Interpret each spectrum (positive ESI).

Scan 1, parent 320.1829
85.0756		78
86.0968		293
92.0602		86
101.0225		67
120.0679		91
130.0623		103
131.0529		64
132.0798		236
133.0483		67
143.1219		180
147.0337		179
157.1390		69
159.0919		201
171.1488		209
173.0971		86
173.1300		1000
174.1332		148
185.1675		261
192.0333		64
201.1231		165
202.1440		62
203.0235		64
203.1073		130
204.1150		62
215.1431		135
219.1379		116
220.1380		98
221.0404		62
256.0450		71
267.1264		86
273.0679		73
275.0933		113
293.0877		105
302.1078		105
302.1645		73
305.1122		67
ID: Small ions: 159.0919 C10H11N2+, 86.0968 C5H12N+, 85.0756 C4H9N2+. Commonly read as 159.0919 (tryptophan immonium), 86.0968 (leucine or isoleucine immonium), though other structures fit. RT 1.6 min.

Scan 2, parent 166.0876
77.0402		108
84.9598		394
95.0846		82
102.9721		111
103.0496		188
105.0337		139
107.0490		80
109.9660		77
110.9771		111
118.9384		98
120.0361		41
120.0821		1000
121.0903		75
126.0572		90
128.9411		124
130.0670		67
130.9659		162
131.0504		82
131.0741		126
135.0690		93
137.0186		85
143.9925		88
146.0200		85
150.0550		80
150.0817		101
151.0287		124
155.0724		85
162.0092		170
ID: Best ion formula, uncertain: C9H12NO2+. Much of the strong signal is not assigned to this ion. RT 1.5 min.

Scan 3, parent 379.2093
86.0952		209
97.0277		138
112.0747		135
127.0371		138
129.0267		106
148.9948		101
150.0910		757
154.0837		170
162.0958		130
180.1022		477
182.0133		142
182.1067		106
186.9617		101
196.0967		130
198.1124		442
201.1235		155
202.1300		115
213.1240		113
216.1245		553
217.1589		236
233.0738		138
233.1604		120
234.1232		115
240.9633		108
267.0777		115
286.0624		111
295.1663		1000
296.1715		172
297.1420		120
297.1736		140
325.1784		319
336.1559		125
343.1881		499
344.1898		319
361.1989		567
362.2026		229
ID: Best ion formula, uncertain: C16H31N2O8+. A better scan would help confirm this. RT 1.6 min.
Peak assignments: m/z 97.0277 C5H5O2+; m/z 150.0910 C9H12NO+; m/z 180.1022 C10H14NO2+; m/z 196.0967 C10H14NO3+; m/z 198.1124 C10H16NO3+; m/z 201.1235 C9H17N2O3+; m/z 213.1240 C10H17N2O3+; m/z 216.1245 C10H18NO4+; m/z 217.1589 C15H21O+; m/z 295.1663 C15H23N2O4+ (loss of CH8O4); m/z 343.1881 C16H27N2O6+ (loss of 2 H2O); m/z 361.1989 C16H29N2O7+ (loss of H2O)

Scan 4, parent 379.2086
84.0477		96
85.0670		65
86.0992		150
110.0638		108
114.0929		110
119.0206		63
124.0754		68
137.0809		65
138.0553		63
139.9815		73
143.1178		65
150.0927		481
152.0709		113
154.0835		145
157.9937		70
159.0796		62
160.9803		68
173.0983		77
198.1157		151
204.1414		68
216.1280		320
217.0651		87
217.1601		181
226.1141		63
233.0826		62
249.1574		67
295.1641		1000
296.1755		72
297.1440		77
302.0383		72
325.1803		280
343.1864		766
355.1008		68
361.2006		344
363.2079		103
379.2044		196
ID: Best ion formula, uncertain: C16H31N2O8+. RT 1.5 min.
Peak assignments: m/z 124.0754 C7H10NO+; m/z 137.0809 C5H13O4+; m/z 138.0553 C7H8NO2+; m/z 143.1178 C7H15N2O+; m/z 152.0709 C8H10NO2+; m/z 157.9937 CH4NO8+; m/z 198.1157 C13H14N2+•; m/z 217.1601 C15H21O+; m/z 233.0826 C13H13O4+; m/z 297.1440 C14H21N2O5+ (loss of C2H10O3); m/z 343.1864 C16H27N2O6+ (loss of 2 H2O); m/z 379.2044 C16H31N2O8+ (precursor)

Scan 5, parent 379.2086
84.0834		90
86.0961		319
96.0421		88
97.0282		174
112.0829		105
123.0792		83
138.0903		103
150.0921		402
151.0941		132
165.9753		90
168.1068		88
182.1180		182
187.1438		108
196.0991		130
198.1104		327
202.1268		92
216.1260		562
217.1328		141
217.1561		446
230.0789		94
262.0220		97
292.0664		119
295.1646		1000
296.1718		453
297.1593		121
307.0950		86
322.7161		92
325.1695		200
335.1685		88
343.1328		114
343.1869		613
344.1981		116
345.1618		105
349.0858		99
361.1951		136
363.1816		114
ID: Best ion formula, uncertain: C16H31N2O8+. RT 1.5 min.
Peak assignments: m/z 86.0961 C5H12N+; m/z 97.0282 C5H5O2+; m/z 150.0921 C9H12NO+; m/z 182.1180 C10H16NO2+; m/z 187.1438 C9H19N2O2+; m/z 196.0991 C13H12N2+•; m/z 216.1260 C13H16N2O+•; m/z 217.1561 C10H21N2O3+; m/z 295.1646 C15H23N2O4+ (loss of CH8O4); m/z 296.1718 C12H26NO7+ (loss of C4H5NO); m/z 297.1593 C15H23NO5+•; m/z 343.1869 C16H27N2O6+ (loss of 2 H2O)

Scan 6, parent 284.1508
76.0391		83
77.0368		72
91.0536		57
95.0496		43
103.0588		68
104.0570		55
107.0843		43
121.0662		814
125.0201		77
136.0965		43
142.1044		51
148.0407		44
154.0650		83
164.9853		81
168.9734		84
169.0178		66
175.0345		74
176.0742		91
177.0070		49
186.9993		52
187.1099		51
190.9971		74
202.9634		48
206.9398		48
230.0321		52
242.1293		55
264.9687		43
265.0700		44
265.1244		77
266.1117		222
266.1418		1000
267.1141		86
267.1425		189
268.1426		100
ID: Best ion formula, uncertain: C14H22NO5+. A better scan would help confirm this. RT 1.6 min.

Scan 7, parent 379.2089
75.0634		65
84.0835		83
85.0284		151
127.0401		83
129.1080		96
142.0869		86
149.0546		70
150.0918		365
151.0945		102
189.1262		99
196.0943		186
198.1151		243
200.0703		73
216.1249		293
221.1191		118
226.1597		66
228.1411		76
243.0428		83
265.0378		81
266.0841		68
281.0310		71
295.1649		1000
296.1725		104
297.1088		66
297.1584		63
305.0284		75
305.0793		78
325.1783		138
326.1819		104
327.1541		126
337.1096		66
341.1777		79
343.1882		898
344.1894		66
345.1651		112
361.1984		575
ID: Best ion formula, uncertain: C16H31N2O8+. A better scan would help confirm this. RT 1.5 min.
Peak assignments: m/z 85.0284 C4H5O2+; m/z 127.0401 C6H7O3+; m/z 142.0869 C7H12NO2+; m/z 150.0918 C9H12NO+; m/z 198.1151 C13H14N2+•; m/z 200.0703 C12H10NO2+; m/z 295.1649 C15H23N2O4+ (loss of CH8O4); m/z 296.1725 C12H26NO7+ (loss of C4H5NO); m/z 325.1783 C16H25N2O5+ (loss of 3 H2O); m/z 326.1819 C13H28NO8+ (loss of C3H3N); m/z 343.1882 C16H27N2O6+ (loss of 2 H2O); m/z 345.1651 C15H25N2O7+ (loss of CH6O); m/z 361.1984 C16H29N2O7+ (loss of H2O)

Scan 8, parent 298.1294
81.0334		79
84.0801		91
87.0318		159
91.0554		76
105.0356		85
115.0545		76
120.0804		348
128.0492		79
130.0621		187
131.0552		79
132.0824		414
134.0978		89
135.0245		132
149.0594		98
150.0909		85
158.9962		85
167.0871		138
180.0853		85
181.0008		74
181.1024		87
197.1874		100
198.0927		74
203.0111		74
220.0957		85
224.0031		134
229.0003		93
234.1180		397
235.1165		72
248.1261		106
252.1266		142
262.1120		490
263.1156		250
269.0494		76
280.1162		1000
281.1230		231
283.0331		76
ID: Ion formula C14H20NO6+; adduct and structure open. RT 1.6 min.

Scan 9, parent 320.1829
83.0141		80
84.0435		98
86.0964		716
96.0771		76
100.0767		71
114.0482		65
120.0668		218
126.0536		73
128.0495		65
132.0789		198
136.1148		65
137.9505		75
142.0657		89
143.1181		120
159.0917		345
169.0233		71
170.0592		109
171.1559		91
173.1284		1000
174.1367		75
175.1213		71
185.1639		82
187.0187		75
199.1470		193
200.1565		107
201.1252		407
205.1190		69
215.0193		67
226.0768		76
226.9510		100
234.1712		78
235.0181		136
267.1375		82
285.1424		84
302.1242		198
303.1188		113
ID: Best ion formula, uncertain: C13H26N3O6+. RT 1.5 min.
Ranked candidates for C13H25N3O6 [M+H]+: Ser-Leu-Thr, CC(C)CC(NC(=O)C(N)CO)C(=O)NC(C(=O)O)C(C)O, p=15%; Ser-Ile-Thr, CCC(C)C(NC(=O)C(N)CO)C(=O)NC(C(=O)O)C(C)O, p=12%; Leu-Ser-Thr, CC(C)CC(N)C(=O)NC(CO)C(=O)NC(C(=O)O)C(C)O, p=4%; none of these, p=69%
Peak assignments: m/z 86.0964 C5H12N+; m/z 100.0767 C5H10NO+; m/z 120.0668 C4H10NO3+; m/z 128.0495 C9H6N+; m/z 142.0657 C10H8N+; m/z 143.1181 C7H15N2O+; m/z 159.0917 C10H11N2+; m/z 173.1284 C8H17N2O2+; m/z 205.1190 C8H17N2O4+; m/z 234.1712 C11H24NO4+ (loss of C2H2N2O2)

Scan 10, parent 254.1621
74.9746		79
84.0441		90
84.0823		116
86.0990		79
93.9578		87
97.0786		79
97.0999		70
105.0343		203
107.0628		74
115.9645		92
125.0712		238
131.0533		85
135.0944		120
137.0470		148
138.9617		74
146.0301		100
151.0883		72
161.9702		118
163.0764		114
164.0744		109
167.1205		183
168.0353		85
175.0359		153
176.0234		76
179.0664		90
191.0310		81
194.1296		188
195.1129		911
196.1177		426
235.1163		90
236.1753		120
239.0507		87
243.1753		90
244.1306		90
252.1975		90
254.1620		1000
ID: Best ion formula, uncertain: C11H20N5O2+. RT 1.5 min.
Ranked candidates for C11H19N5O2 [M+H]+: Verpacamide A, NC(N)=NCCCC1NC(=O)C2CCCN2C1=O, p=38%; none of these, p=62%
Peak assignments: m/z 84.0441 C4H6NO+; m/z 105.0343 C7H5O+; m/z 125.0712 C6H9N2O+; m/z 137.0470 C5H5N4O+; m/z 194.1296 C10H16N3O+ (loss of CH4N2O); m/z 195.1129 C10H15N2O2+ (loss of CH5N3); m/z 254.1620 C11H20N5O2+ (precursor)

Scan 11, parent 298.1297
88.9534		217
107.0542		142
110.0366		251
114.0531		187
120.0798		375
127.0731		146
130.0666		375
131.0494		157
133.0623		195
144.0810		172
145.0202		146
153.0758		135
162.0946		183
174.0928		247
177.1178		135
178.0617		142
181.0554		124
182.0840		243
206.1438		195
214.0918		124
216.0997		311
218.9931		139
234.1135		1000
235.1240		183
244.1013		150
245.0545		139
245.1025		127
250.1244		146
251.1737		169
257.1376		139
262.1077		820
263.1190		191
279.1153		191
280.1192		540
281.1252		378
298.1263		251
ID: Ion formula C14H20NO6+; adduct and structure open. RT 1.6 min.

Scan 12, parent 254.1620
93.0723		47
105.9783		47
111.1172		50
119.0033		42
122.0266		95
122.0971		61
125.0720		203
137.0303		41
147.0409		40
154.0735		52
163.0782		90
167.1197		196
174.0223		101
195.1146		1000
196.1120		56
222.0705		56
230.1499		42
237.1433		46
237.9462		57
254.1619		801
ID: Best ion formula, uncertain: C11H20N5O2+. A better scan would help confirm this. RT 1.6 min.

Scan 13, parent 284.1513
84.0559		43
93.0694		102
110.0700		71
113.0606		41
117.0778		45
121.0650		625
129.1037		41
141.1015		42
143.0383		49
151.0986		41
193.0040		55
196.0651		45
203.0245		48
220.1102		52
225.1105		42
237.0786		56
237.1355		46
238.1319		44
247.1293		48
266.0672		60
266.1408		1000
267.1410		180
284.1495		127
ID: Best ion formula, uncertain: C14H22NO5+. A better scan would help confirm this. RT 1.6 min.

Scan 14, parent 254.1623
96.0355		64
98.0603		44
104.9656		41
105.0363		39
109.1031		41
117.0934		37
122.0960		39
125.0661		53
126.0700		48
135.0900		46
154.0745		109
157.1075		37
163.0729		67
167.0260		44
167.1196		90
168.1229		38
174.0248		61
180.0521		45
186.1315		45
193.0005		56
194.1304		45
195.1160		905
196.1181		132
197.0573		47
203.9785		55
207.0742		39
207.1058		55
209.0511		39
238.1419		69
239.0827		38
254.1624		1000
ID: Best ion formula, uncertain: C11H20N5O2+. A better scan would help confirm this. RT 1.5 min.

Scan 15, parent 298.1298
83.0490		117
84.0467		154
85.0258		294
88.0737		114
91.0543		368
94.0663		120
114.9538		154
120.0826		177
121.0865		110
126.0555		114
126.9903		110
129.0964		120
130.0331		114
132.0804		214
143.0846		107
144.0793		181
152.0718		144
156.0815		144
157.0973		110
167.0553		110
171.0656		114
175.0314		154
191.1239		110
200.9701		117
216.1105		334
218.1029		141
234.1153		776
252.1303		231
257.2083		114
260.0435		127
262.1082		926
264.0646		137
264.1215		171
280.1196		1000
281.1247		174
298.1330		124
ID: Ion formula C14H20NO6+; adduct and structure open. RT 1.6 min.

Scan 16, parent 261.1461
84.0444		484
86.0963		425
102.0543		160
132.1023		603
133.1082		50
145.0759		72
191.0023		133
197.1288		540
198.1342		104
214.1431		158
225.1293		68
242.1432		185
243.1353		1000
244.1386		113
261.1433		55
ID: [M+H]+ of C11H20N2O5; a weak lead is Glu-Leu, CC(C)CC(NC(=O)C(N)CCC(=O)O)C(=O)O or something close to it. Likely class: Carboxylic acids and derivatives. RT 1.6 min.
Ranked candidates for C11H20N2O5 [M+H]+: Glu-Leu, CC(C)CC(NC(=O)C(N)CCC(=O)O)C(=O)O, p=53%; glutamylisoleucine, CCC(C)C(NC(=O)C(N)CCC(=O)O)C(=O)O, p=6%; none of these, p=41%
Peak assignments: m/z 84.0444 C4H6NO+; m/z 86.0963 C5H12N+; m/z 102.0543 C4H8NO2+; m/z 132.1023 C6H14NO2+; m/z 145.0759 C9H9N2+; m/z 197.1288 C10H17N2O2+ (loss of CH2O2 + H2O); m/z 243.1353 C11H19N2O4+ (loss of H2O); m/z 261.1433 C11H21N2O5+ (precursor)

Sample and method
Organism: Homo sapiens
MS platform: maXis
Preparation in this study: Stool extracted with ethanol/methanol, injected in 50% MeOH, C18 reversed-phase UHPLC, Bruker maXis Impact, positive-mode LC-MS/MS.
Sample: clinical group: rotavirus vaccine non-responder; material: stool; recent antibiotic use: Never; extract: ethanol extraction
Dataset: CMI - UVA Fecal Metabolomics 10.11.2018
